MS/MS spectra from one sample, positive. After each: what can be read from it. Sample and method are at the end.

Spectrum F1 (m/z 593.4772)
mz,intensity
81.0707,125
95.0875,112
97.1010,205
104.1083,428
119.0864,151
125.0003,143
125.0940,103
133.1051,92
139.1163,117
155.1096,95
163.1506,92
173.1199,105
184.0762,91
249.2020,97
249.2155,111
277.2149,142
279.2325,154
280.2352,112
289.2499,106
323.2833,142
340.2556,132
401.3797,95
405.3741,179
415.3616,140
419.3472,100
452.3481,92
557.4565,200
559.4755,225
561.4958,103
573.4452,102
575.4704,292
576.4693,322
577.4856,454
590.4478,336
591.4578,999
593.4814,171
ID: Tentative composition C36H65O6+. Elutes at 10.9 min.

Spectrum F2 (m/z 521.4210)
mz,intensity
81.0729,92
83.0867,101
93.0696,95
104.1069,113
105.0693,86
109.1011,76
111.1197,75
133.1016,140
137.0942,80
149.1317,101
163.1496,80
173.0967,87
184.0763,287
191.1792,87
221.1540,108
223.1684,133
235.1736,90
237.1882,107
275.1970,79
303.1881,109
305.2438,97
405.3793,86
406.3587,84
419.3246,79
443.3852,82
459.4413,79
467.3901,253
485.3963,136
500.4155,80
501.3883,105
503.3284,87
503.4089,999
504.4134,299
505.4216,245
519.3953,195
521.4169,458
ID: Tentative composition C32H57O5+. Elutes at 10.9 min.

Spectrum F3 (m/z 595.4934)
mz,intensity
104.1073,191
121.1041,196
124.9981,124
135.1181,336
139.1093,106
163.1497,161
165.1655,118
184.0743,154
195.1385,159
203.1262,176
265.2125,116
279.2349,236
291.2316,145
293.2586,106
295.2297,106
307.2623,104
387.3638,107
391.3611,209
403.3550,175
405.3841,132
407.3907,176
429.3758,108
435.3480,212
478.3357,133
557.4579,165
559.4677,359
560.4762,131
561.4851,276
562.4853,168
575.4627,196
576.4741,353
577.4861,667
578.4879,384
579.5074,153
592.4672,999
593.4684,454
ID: Composition C36H67O6+; not identified further. This scan alone may not settle the call. Elutes at 10.9 min.

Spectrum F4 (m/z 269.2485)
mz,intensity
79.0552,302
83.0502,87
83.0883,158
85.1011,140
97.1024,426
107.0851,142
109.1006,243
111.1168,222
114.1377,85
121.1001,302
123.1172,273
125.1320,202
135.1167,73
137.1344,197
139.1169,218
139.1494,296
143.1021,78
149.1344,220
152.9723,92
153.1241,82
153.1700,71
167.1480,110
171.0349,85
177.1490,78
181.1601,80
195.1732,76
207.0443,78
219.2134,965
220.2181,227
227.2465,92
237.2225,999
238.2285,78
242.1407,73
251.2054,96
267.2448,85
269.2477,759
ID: Composition C17H33O2+; not identified further. Elutes at 10.9 min.

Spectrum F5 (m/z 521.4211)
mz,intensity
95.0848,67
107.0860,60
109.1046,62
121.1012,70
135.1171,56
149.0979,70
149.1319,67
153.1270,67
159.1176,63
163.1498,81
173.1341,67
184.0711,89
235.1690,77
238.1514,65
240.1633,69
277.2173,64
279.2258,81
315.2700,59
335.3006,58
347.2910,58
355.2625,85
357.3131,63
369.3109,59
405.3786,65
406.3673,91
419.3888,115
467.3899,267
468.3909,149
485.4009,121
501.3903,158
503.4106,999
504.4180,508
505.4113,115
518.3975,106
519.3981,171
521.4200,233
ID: Tentative composition C32H57O5+. (p = 0.79). Elutes at 10.9 min.
Peak assignments: 521.4200 precursor | 504.4180 C32H56O4+• | 503.4106 C32H55O4+ (loss of H2O) | 485.4009 C32H53O3+ (loss of 2 H2O) | 467.3899 C32H51O2+ (loss of 3 H2O) | 419.3888 C28H51O2+ | 315.2700 C22H35O+ | 277.2173 C18H29O2+ | 235.1690 C15H23O2+ | 159.1176 C12H15+ | 153.1270 C10H17O+ | 135.1171 C10H15+ | 121.1012 C9H13+ | 107.0860 C8H11+

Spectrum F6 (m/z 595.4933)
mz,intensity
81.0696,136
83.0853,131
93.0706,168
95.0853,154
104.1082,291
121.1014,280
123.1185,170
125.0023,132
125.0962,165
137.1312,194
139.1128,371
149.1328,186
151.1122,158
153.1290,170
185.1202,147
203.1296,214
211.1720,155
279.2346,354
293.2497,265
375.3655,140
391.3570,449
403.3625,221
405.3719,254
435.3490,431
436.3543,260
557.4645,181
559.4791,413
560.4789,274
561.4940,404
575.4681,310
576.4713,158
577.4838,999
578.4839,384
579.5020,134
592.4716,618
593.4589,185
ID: Tentative composition C36H67O6+. Elutes at 10.9 min.

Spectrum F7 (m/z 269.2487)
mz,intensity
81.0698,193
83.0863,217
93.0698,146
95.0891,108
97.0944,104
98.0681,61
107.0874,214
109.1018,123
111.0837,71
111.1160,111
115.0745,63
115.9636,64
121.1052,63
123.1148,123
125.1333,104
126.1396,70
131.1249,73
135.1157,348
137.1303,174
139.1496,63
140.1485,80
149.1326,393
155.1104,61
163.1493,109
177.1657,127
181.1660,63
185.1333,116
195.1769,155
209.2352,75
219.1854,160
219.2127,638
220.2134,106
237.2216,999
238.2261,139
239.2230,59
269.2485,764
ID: Composition C17H33O2+; not identified further. This scan alone may not settle the call. Elutes at 10.9 min.

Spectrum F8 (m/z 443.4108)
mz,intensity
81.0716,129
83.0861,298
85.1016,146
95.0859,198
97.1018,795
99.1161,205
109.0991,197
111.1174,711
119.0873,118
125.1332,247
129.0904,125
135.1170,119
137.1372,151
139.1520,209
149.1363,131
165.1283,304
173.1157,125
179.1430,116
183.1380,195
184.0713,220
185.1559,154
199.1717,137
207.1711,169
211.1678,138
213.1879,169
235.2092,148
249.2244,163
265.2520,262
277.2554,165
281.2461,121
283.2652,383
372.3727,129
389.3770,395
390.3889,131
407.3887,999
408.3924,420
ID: Tentative composition C27H55O4+. Class: Fatty Acyls. (p = 0.79). Elutes at 10.9 min.
Peak assignments: 407.3887 C27H51O2+ (loss of 2 H2O) | 389.3770 C27H49O+ (loss of 3 H2O) | 283.2652 C18H35O2+ | 183.1380 C11H19O2+ | 179.1430 C12H19O+ | 165.1283 C11H17O+ | 135.1170 C10H15+ | 129.0904 C7H13O2+ | 125.1332 C9H17+ | 111.1174 C8H15+ | 99.1161 C7H15+ | 97.1018 C7H13+ | 95.0859 C7H11+ | 85.1016 C6H13+ | 83.0861 C6H11+

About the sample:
Organism or sample type: Homo sapiens
Acquired on: maXis 4G
Preparation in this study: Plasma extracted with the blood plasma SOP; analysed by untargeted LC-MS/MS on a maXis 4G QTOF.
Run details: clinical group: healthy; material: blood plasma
Project: Nobel twin study blood plasma
